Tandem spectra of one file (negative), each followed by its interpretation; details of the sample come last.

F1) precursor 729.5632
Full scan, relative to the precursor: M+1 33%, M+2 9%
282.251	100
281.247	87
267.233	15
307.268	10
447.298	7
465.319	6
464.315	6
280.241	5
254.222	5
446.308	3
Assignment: The ion is C41H79NO7P-. The selected precursor is its M+1 isotope peak. Retention 837 s. Collision energy 40.

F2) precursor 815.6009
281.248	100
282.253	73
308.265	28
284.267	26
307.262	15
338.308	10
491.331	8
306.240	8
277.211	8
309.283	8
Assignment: The ion is C45H85NO9P-. The selected precursor is its M+1 isotope peak. Retention 838 s. Collision energy 40.

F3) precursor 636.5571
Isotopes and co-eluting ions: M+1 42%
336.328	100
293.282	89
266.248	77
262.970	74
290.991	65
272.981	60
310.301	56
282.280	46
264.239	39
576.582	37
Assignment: Best ion formula, uncertain: C39H74NO5-. Some main peaks are unassigned, so the spectrum may be mixed. Retention 841 s. Collision energy 40.

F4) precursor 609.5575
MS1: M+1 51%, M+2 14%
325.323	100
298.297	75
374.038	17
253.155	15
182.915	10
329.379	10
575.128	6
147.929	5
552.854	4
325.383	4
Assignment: Best ion formula, uncertain: C37H73N2O4-. Retention 849 s. Collision energy 40.

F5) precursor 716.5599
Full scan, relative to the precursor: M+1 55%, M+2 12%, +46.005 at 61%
281.248	100	C18H33O2-
295.263	38	C19H35O2-
255.232	32	C16H31O2-
309.276	30
196.037	22	C5H11NO5P-
322.998	20
267.236	19
275.010	16
425.007	16
578.954	15
Assignment: Tentatively the lipid PE O-35:1 (C40H80NO7P, [M-H]-). Retention 865 s. Collision energy 40.

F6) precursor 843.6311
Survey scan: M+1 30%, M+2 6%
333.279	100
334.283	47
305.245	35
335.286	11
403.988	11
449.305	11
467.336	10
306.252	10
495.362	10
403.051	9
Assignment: Tentatively the lipid PE O-40:3 (C45H86NO7P, [M+CH3COO]-). The selected precursor is its M+1 isotope peak. Retention 870 s. Collision energy 40.

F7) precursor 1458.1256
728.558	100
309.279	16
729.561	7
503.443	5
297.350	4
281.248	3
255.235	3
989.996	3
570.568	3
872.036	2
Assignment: The ion is C82H159N2O14P2-. This ion alone may not settle the call. Some main peaks are unassigned, so the spectrum may be mixed. Retention 879 s. Collision energy 40.

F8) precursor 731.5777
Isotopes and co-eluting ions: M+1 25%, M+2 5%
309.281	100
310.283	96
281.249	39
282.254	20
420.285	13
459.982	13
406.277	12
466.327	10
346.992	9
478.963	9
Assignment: Best ion formula, uncertain: C41H81NO7P-. The selected precursor is its M+1 isotope peak. Retention 882 s. Collision energy 40.

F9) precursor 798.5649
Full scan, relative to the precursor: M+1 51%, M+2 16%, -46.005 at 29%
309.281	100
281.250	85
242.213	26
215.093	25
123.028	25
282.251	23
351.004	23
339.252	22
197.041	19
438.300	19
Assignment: Best ion formula, uncertain: C42H82NNaO9P-. This ion alone may not settle the call. Retention 886 s. Collision energy 40.

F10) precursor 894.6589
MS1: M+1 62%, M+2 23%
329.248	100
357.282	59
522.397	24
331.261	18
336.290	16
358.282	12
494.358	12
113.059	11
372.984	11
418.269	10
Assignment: Best ion formula, uncertain: C51H93NO9P-. This scan alone may not settle the call. Retention 890 s. Collision energy 40.

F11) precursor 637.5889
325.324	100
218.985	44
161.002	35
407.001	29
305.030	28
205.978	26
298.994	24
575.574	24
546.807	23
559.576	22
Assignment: Best ion formula, uncertain: C39H77N2O4-. Some main peaks are unassigned, so the spectrum may be mixed. Retention 895 s. Collision energy 40.

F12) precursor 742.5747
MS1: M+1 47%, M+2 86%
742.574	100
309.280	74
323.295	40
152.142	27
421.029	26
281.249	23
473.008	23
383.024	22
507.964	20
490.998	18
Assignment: Best ion formula, uncertain: C42H81NO7P-. Retention 896 s. Collision energy 20.

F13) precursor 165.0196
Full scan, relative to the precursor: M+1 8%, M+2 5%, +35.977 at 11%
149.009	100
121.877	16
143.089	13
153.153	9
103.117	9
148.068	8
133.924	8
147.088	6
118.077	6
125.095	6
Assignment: Best ion formula, uncertain: C8H5O4-. Some main peaks are unassigned, so the spectrum may be mixed. Retention 899 s. Collision energy 20.

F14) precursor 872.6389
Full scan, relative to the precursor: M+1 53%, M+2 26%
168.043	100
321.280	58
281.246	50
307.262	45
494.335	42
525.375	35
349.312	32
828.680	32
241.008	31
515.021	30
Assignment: The ion is C48H91NO10P-. This scan alone may not settle the call. Retention 899 s. Collision energy 40.

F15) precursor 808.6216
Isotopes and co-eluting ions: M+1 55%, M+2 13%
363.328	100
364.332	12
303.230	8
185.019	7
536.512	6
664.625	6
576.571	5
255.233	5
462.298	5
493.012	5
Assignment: Best ion formula, uncertain: C47H87NO7P-. Retention 917 s. Collision energy 40.

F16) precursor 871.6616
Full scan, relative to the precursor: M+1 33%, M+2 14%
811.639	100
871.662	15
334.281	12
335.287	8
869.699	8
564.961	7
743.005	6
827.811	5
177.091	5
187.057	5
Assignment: Best ion formula, uncertain: C49H93NO9P-. The selected precursor is its M+1 isotope peak. Retention 920 s. Collision energy 20.

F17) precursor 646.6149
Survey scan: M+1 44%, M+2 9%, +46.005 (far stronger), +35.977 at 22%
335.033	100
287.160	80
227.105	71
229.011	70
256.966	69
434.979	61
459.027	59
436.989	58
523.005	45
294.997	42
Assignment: The ion is C42H80NO3-. This ion alone may not settle the call. Some main peaks are unassigned, so the spectrum may be mixed. Retention 921 s. Collision energy 40.

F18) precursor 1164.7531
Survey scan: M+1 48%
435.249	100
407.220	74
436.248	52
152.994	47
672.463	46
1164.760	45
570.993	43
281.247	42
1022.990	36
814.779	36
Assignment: Best ion formula, uncertain: C61H113O16P2-. The selected precursor is its M+1 isotope peak. Retention 924 s. Collision energy 40.

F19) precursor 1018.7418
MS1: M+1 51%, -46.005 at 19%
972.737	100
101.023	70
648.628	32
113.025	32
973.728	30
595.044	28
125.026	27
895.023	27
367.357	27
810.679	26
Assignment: Best ion formula, uncertain: C55H104NO15-. This scan alone may not settle the call. Retention 926 s. Collision energy 40.

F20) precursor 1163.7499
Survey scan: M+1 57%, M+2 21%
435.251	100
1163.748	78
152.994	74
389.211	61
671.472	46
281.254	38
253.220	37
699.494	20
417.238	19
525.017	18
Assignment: Likely formula C61H114O16P2 ([M-H]-, ion C61H113O16P2-). Retention 929 s. Collision energy 40.

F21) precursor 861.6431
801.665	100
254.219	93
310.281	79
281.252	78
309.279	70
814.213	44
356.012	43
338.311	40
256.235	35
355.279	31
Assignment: Best ion formula, uncertain: C47H91NO10P-. The selected precursor is its M+1 isotope peak. The spectrum may be mixed. Retention 936 s. Collision energy 40.

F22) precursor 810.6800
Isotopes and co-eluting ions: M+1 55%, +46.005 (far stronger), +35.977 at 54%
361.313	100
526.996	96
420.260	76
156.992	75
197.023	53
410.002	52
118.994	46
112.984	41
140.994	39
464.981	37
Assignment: Best ion formula, uncertain: C48H92NO8-. This ion alone may not settle the call. Some main peaks are unassigned, so the spectrum may be mixed. Retention 936 s. Collision energy 40.

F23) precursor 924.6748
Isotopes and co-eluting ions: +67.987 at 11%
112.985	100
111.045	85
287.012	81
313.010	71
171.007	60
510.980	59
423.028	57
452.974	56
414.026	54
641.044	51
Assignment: Best ion formula, uncertain: C50H95NNaO12-. This ion alone may not settle the call. Retention 938 s. Collision energy 40.

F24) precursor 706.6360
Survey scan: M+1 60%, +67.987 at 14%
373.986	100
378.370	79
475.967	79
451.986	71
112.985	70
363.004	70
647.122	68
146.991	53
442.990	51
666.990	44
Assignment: Best ion formula, uncertain: C44H84NO5-. Some main peaks are unassigned, so the spectrum may be mixed. Retention 941 s. Collision energy 40.

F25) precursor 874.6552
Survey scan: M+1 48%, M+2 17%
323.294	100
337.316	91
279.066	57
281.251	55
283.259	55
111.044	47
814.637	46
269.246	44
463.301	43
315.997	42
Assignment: Probably PC 39:1, C47H92NO8P, as [M+HCOO]-. Retention 946 s. Collision energy 40.

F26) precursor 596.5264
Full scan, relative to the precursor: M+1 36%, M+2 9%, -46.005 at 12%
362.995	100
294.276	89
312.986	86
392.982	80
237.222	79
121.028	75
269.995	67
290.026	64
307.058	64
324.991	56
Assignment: Best ion formula, uncertain: C36H70NO5-. Some main peaks are unassigned, so the spectrum may be mixed. Retention 950 s. Collision energy 40.

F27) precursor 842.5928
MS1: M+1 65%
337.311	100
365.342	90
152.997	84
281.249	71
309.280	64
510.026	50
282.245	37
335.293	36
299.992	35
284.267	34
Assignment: Best ion formula, uncertain: C46H85NO10P-. This scan alone may not settle the call. Retention 954 s. Collision energy 40.

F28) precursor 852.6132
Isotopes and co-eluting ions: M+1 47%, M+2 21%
337.311	100	C22H41O2-
365.342	34	C24H45O2-
696.832	17
365.994	11
370.988	11
592.900	11
305.243	10
355.057	10	C15H16O8P-
364.980	10
445.995	10
Assignment: Best ion formula, uncertain: C48H87NO9P-. Retention 957 s. Collision energy 40.

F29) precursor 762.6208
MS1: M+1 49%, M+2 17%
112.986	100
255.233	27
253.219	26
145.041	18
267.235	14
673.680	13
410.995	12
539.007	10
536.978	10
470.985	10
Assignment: Best ion formula, uncertain: C44H85NNaO7-. This ion alone may not settle the call. Retention 958 s. Collision energy 40.

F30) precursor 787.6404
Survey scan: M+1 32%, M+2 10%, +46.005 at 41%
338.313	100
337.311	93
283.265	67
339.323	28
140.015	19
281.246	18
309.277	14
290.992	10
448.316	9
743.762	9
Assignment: The ion is C45H89NO7P-. The selected precursor is its M+1 isotope peak. Retention 960 s. Collision energy 40.

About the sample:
Mass spectrometer: Agilent 6560 Ion Mobility
Method: negative mode, DDA, reversed phase lipidomics
Run type: pooled QC
This injection: material: Kidney; chromatography: Reversed phase; Thermo Hypersil GOLD aQ (100 x 2.1mm,1.9um)
Study: Hypertonic stress promotes intracellular lipid accumulation via glutamine anaplerosis
